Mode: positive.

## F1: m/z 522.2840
79.0537[12.32%][C6H7+]  81.0699[15.95%][C6H9+]  86.0694[13.13%]  93.0689[14.14%][C7H9+]  95.0863[12.52%][C7H11+]  102.0910[11.92%][C5H12NO+]  105.1056[12.93%]  123.1156[13.94%][C9H15+]
137.1309[16.77%][C10H17+]  148.0092[13.33%]  169.1397[12.32%]  173.0201[11.72%][C3H10O6P+]  184.0725[20.20%][C5H15NO4P+]  225.1988[12.12%]  264.2407[11.92%]  279.2706[12.12%]
283.0705[12.12%][C13H16O5P+]  334.0309[13.13%]  337.2743[100.00%][C21H37O3+]  338.2714[14.34%]  350.2736[22.22%]  437.1927[21.62%][C19H34O9P+]
Interpretation: Best ion formula, uncertain: C24H45NO9P+. RT = 378 s

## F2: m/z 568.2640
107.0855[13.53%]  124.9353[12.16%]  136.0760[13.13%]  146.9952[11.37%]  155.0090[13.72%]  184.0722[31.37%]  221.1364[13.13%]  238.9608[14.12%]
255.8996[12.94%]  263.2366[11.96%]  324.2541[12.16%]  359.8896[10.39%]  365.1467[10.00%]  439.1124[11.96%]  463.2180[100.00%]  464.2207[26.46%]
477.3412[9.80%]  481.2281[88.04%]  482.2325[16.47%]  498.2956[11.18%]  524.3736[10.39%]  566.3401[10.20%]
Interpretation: By mass alone: 136.0760 C8H10NO+, 107.0855 C8H11+. RT = 407 s

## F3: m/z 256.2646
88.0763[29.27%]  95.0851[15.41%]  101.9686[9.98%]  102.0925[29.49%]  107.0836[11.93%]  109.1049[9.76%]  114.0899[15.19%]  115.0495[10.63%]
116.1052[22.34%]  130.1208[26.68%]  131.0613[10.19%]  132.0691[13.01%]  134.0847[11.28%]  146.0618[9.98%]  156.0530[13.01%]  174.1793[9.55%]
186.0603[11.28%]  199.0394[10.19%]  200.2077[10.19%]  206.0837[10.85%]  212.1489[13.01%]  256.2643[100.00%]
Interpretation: Best ion formula, uncertain: C16H34NO+. RT = 498 s

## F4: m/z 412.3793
81.0706[13.24%][C6H9+]  86.0968[100.00%][C5H12N+]  87.0995[15.94%]  95.0851[9.73%][C7H11+]  101.0671[9.73%]  109.1016[34.57%][C8H13+]  110.1015[12.21%]  125.0174[14.49%]
132.1011[49.68%][C6H14NO2+]  133.1022[11.80%]  154.0748[12.42%]  162.0592[10.97%]  179.1779[10.77%][C13H23+]  189.0190[9.11%]  265.2787[13.24%]  276.8274[12.21%]
301.1354[11.60%]  368.3212[11.60%]  394.3172[9.94%]  395.1702[11.80%]  395.3441[7.87%]  410.4739[6.62%]
Interpretation: Ion C25H50NO3+, likely [M+H]+ of C25H49NO3; structure open. RT = 594 s.
Ranked candidates for C25H49NO3 [M+H]+: 4-methyl-2-(nonadecanoylamino)pentanoic acid, CCCCCCCCCCCCCCCCCCC(=O)NC(CC(C)C)C(=O)O (in silico) 11%; something else 89%

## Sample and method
Source given for the study: Homo sapiens
Instrument: maXis
Preparation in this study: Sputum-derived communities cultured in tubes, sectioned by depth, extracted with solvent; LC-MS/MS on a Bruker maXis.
Run details: material: sputum culture section; treatment: untreated
Project: 3D WinCF Tubes
Tags: cystic fibrosis
Repository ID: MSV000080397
